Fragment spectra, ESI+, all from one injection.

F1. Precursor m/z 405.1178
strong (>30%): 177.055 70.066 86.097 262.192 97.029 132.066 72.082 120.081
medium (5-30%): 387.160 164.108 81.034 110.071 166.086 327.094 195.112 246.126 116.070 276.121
Low-mass fragments fit 164.108 C10H14NO+, 132.066 C5H10NO3+, 120.081 C8H10N+, 97.029 C5H5O2+, 86.097 C5H12N+, 81.034 C5H5O+, 72.082 C4H10N+, 70.066 C4H8N+. Observed at 7.9 min.

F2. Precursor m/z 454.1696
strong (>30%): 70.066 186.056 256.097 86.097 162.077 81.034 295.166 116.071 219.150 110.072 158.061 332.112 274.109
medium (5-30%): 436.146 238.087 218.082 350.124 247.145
Low-mass fragments fit 162.077 C6H12NO4+, 116.071 C5H10NO2+, 110.072 C5H8N3+, 86.097 C5H12N+, 81.034 C5H5O+, 70.066 C4H8N+. Observed at 7.9 min.

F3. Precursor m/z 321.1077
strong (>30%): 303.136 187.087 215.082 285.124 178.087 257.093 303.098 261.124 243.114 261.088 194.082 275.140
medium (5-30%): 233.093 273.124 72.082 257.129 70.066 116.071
Likely metal adduct ion. (p = 0.53). Observed at 7.9 min.

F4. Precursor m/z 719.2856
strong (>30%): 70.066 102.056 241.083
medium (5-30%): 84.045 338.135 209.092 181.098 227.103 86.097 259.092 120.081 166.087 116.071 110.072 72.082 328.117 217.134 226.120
Low-mass fragments fit 120.081 C8H10N+, 116.071 C5H10NO2+, 110.072 C5H8N3+, 102.056 C4H8NO2+, 86.097 C5H12N+, 84.045 C4H6NO+, 72.082 C4H10N+, 70.066 C4H8N+. Observed at 7.9 min.

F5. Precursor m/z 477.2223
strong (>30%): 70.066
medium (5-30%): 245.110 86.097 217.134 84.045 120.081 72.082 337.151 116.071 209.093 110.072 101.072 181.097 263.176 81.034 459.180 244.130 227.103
Low-mass fragments fit 120.081 C8H10N+, 116.071 C5H10NO2+, 110.072 C5H8N3+, 101.072 C4H9N2O+, 86.097 C5H12N+, 81.034 C5H5O+, 72.082 C4H10N+, 70.066 C4H8N+. Observed at 7.9 min.

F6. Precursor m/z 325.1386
strong (>30%): 112.040 [C5H6NO2+] 150.092 [C9H12NO+ (C6H9NO5 lost)] 211.145 [C11H19N2O2+ (C4H2O4 lost)] 72.082 [C4H10N+] 118.087 [C5H12NO2+]
medium (5-30%): 116.071 [C5H10NO2+] 279.171 307.167 178.087 [C10H12NO2+ (C5H9NO4 lost)] 70.066 [C4H8N+] 166.087 [C9H12NO2+ (C6H9NO4 lost)] 307.130 [C15H19N2O5+ (H2O lost)] 265.155 86.097 [C5H12N+] 81.034 [C5H5O+] 69.071 [C5H9+] 279.135 [C14H19N2O4+ (CH2O2 lost)] 237.124 [C12H17N2O3+ (C3H4O3 lost)]
Likely formula C15H20N2O6 ([M+H]+, ion C15H21N2O6+). (p = 0.83). Observed at 7.9 min.

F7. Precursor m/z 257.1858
strong (>30%): 163.076 110.061 [C6H8NO+ (C7H17NO2 lost)] 144.102 [C7H14NO2+ (C6H11NO lost)] 131.050 [C9H7O+ (C4H18N2O2 lost)] 98.097 [C6H12N+ (C7H13NO3 lost)]
medium (5-30%): 86.097 [C5H12N+ (C8H13NO3 lost)] 211.181 [C12H23N2O+ (CH2O2 lost)] 112.076 [C6H10NO+ (C7H15NO2 lost)] 107.050 [C7H7O+ (C6H18N2O2 lost)] 140.071 [C7H10NO2+ (C6H15NO lost)] 103.055 [C8H7+ (C5H18N2O3 lost)] 149.060 187.087 70.066 [C4H8N+ (C9H17NO3 lost)] 130.087 [C6H12NO2+ (C7H13NO lost)] 148.076 135.045 [C8H7O2+ (C5H18N2O lost)] 198.093
Likely formula C13H24N2O3 ([M+H]+, ion C13H25N2O3+). Class: Carboxylic acids and derivatives. (p = 0.94). Observed at 7.9 min.

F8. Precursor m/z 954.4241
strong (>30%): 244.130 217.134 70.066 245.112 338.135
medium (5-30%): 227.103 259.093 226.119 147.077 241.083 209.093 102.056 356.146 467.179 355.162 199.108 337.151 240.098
Low-mass fragments fit 147.077 C5H11N2O3+, 102.056 C4H8NO2+, 70.066 C4H8N+. Observed at 7.9 min.

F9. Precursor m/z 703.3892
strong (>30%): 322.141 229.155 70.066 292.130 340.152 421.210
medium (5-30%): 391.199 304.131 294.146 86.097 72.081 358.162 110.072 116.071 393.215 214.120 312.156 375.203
Low-mass fragments fit 116.071 C5H10NO2+, 110.072 C5H8N3+, 86.097 C5H12N+, 72.081 C4H10N+, 70.066 C4H8N+. Observed at 7.9 min.

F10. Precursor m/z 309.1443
strong (>30%): 96.045 [C5H6NO+]
medium (5-30%): 177.055 [C10H9O3+ (C5H12N2O2 lost)] 130.087 [C6H12NO2+ (C9H9NO3 lost)] 86.097 [C5H12N+] 132.102 [C6H14NO2+ (C9H7NO3 lost)] 112.076 [C6H10NO+ (C9H11NO4 lost)] 74.024 [C2H4NO2+] 263.175 57.071 [C4H9+] 83.050 [C5H7O+]
weak (<5%): 168.139 [C10H18NO+ (C5H3NO4 lost)]
Likely formula C15H20N2O5 ([M+H]+, ion C15H21N2O5+). (p = 0.84). Observed at 7.9 min.

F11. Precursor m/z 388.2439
strong (>30%): 130.087 [C6H12NO2+]
medium (5-30%): 229.156 [C11H21N2O3+ (C7H13NO3 lost)] 72.082 [C4H10N+] 149.060 [C9H9O2+] 86.097 [C5H12N+] 262.119 144.102 [C7H14NO2+]
weak (<5%): 98.097 [C6H12N+]
Likely formula C18H33N3O6 ([M+H]+, ion C18H34N3O6+). (p = 0.80). Observed at 7.9 min.

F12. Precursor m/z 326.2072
strong (>30%): 326.208 [precursor]
medium (5-30%): 151.087 [C8H11N2O+ (C8H17NO3 lost)] 259.124 282.183 [C14H24N3O3+ (C2H4O lost)] 70.066 [C4H8N+] 86.097 [C5H12N+] 177.103 [C10H13N2O+ (C6H15NO3 lost)] 168.066 [C8H10NO3+ (C8H18N2O lost)] 133.032 195.113 [C10H15N2O2+ (C6H13NO2 lost)] 308.151
weak (<5%): 229.155 [C11H21N2O3+ (C5H7NO lost)] 72.082 [C4H10N+] 213.124 [C10H17N2O3+ (C6H11NO lost)] 111.092 [C6H11N2+] 303.115 281.153 152.107 [C9H14NO+ (C7H14N2O3 lost)]
Tentative composition C16H28N3O4+. Another ion of the same compound would help confirm this. (p = 0.73). Observed at 7.9 min.

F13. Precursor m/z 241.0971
strong (>30%): 241.098 [precursor] 223.087 [C14H11N2O+ (H2O lost)]
weak (<5%): 126.055 [C6H8NO2+ (C8H5N lost)] 127.059 224.091 86.097 72.082 142.123
Tentative composition C14H13N2O2+. (p = 0.52). Observed at 7.9 min.

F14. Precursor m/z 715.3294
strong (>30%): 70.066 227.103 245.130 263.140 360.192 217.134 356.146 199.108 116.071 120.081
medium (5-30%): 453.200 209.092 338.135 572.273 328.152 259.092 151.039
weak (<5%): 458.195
Low-mass fragments fit 120.081 C8H10N+, 116.071 C5H10NO2+, 70.066 C4H8N+. Observed at 7.9 min.

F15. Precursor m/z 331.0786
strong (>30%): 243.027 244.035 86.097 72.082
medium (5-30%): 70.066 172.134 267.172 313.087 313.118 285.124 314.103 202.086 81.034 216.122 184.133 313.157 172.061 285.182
Low-mass fragments fit 86.097 C5H12N+, 81.034 C5H5O+, 72.082 C4H10N+, 70.066 C4H8N+. Observed at 7.9 min.

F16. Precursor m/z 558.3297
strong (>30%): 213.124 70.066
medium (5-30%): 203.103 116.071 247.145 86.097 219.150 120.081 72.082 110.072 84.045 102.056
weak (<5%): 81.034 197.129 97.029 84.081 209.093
Low-mass fragments fit 120.081 C8H10N+, 116.071 C5H10NO2+, 110.072 C5H8N3+, 102.056 C4H8NO2+, 86.097 C5H12N+, 84.045 C4H6NO+, 72.082 C4H10N+, 70.066 C4H8N+. Observed at 7.9 min.

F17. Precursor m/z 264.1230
strong (>30%): 264.124 [precursor]
medium (5-30%): 70.066 [C4H8N+ (C10H10O4 lost)] 120.081 [C8H10N+ (C6H8O4 lost)] 132.081 [C9H10N+ (C5H8O4 lost)] 246.112 218.082 [C12H12NO3+ (C2H6O lost)] 204.066 [C11H10NO3+ (C3H8O lost)] 72.082 [C4H10N+ (C10H8O4 lost)] 218.119 [C13H16NO2+ (CH2O2 lost)] 204.102 236.092 [C12H14NO4+ (C2H4 lost)]
weak (<5%): 116.071 [C5H10NO2+ (C9H8O2 lost)] 71.069 246.076 236.142 166.087 [C9H12NO2+ (C5H6O2 lost)] 86.097 [C5H12N+ (C9H6O4 lost)] 246.160
Likely formula C14H17NO4 ([M+H]+, ion C14H18NO4+). (p = 0.81). Observed at 7.9 min.

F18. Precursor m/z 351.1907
strong (>30%): 351.194 [precursor] 192.102 [C11H14NO2+ (C7H13NO3 lost)] 70.066 [C4H8N+] 333.147 177.055 [C10H9O3+ (C8H18N2O2 lost)] 305.151 [C16H21N2O4+ (C2H6O lost)] 86.097 [C5H12N+] 192.066 [C10H10NO3+ (C8H17NO2 lost)] 287.139 [C16H19N2O3+ (C2H8O2 lost)] 291.134 [C15H19N2O4+ (C3H8O lost)] 315.140 334.105
medium (5-30%): 120.081 [C8H10N+] 81.034 [C5H5O+] 273.127 165.103 [C9H13N2O+ (C9H14O4 lost)] 84.045 [C4H6NO+] 97.029 [C5H5O2+]
Tentative composition C18H27N2O5+. This scan alone may not settle the call. (p = 0.55). Observed at 7.8 min.

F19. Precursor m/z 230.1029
strong (>30%): 86.097 [C5H12N+ (C5H4O5 lost)] 72.082 [C4H10N+ (C6H6O5 lost)]
medium (5-30%): 203.071 70.066 [C4H8N+ (C6H8O5 lost)]
weak (<5%): 128.108 [C7H14NO+ (C3H2O4 lost)]
Likely formula C10H15NO5 ([M+H]+, ion C10H16NO5+). Class: Carboxylic acids and derivatives. (p = 0.84). Observed at 7.9 min.

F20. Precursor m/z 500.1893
strong (>30%): 374.161 [C20H24NO6+ (C6H6O3 lost)]
medium (5-30%): 482.182 [C26H28NO8+ (H2O lost)] 500.195 [precursor] 70.066 [C4H8N+] 214.087 [C13H12NO2+] 86.097 [C5H12N+] 356.151 [C20H22NO5+ (C6H8O4 lost)] 242.081 [C14H12NO3+] 72.082 [C4H10N+] 464.174 116.071 [C5H10NO2+] 110.072
weak (<5%): 262.108 [C14H16NO4+] 320.198 233.106 371.137
Tentative composition C26H30NO9+. (p = 0.56). Observed at 7.9 min.

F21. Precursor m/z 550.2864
strong (>30%): 70.066 [C4H8N+] 550.283 [precursor] 251.139 [C13H19N2O3+] 173.093 [C7H13N2O3+] 72.082 [C4H10N+] 181.098 [C9H13N2O2+]
medium (5-30%): 199.108 [C9H15N2O3+] 279.135 [C14H19N2O4+] 86.097 [C5H12N+] 96.045 [C5H6NO+] 116.071 [C5H10NO2+] 110.072 [C5H8N3+] 84.045 [C4H6NO+] 171.113 [C8H15N2O2+] 102.055 [C4H8NO2+] 253.119 [C12H17N2O4+] 211.145 [C11H19N2O2+] 350.209 [C18H28N3O4+]
Tentative composition C26H40N5O8+. (p = 0.56). Observed at 7.9 min.

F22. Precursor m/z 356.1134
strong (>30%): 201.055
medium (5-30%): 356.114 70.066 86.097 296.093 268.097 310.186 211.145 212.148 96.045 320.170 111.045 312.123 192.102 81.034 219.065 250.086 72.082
Losses from the precursor: C2H4O2 to 296.093. Low-mass fragments fit 111.045 C6H7O2+, 96.045 C5H6NO+, 86.097 C5H12N+, 81.034 C5H5O+, 72.082 C4H10N+, 70.066 C4H8N+. Candidate ion formulas, none certain: C19H18NO6+ (55% of fragment height). Observed at 7.9 min.

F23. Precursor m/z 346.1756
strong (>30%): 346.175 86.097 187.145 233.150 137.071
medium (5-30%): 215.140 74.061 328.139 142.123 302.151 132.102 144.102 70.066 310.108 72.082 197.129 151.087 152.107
Candidate ion formulas, none certain: C18H24N3O4+ (86% of fragment height). Top candidate: [M+H]+ of C18H23N3O4. Assuming C18H24N3O4+: peaks explained: 302.151 C16H20N3O3+, 215.140 C10H19N2O3+, 197.129 C10H17N2O2+, 187.145 C9H19N2O2+, 152.107 C9H14NO+, 151.087 C8H11N2O+, 144.102 C7H14NO2+, 142.123 C8H16NO+, 137.071 C7H9N2O+, 132.102 C6H14NO2+, 86.097 C5H12N+, 74.061 C3H8NO+, 72.082 C4H10N+, 70.066 C4H8N+. Observed at 7.8 min.

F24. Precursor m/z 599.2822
strong (>30%): 244.130 [C10H18N3O4+] 70.066 [C4H8N+]
medium (5-30%): 120.081 [C8H10N+] 147.077 [C5H11N2O3+] 227.103 [C10H15N2O4+] 217.134 [C13H17N2O+] 391.198 [C19H27N4O5+] 245.131 86.097 [C5H12N+] 226.120 [C10H16N3O3+]
weak (<5%): 115.087 [C5H11N2O+] 209.092 [C10H13N2O3+]
Likely formula C29H38N6O8 ([M+H]+, ion C29H39N6O8+). (p = 0.85). Observed at 7.9 min.
Structure candidates for C29H38N6O8 [M+H]+, most likely first: NC(=O)CCC(NC(=O)C1CCCN1C(=O)C(Cc1ccccc1)NC(=O)C1CCCN1C(=O)C1CCC(=O)N1)C(=O)O (in silico): 0.11 | other: 0.89

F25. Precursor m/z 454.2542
strong (>30%): 186.055 [C11H8NO2+] 70.066 [C4H8N+] 162.077 [C6H12NO4+] 86.097 [C5H12N+] 256.098 156.078 [C6H10N3O2+] 81.034 [C5H5O+] 274.108 110.072 [C5H8N3+] 261.145 332.114 72.082 [C4H10N+]
medium (5-30%): 116.071 [C5H10NO2+] 219.150 [C13H19N2O+] 238.087 [C15H12NO2+] 158.061 [C10H8NO+] 350.123 295.166 [C15H23N2O4+ (C7H13NO3 lost)]
Tentative composition C22H36N3O7+. Another ion of the same compound would help confirm this. (p = 0.80). Observed at 7.9 min.

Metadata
Source given for the study: cereal vinegar sediment (food)
MS platform: Q Exactive HF-X
Preparation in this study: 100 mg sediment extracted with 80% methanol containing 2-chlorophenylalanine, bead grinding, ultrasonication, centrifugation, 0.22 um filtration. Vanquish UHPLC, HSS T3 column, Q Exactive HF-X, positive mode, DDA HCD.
Method: positive mode, HSS T3, Q Exactive HF-X
Material: cereal vinegar sediment
Extract: 80% methanol
Dataset: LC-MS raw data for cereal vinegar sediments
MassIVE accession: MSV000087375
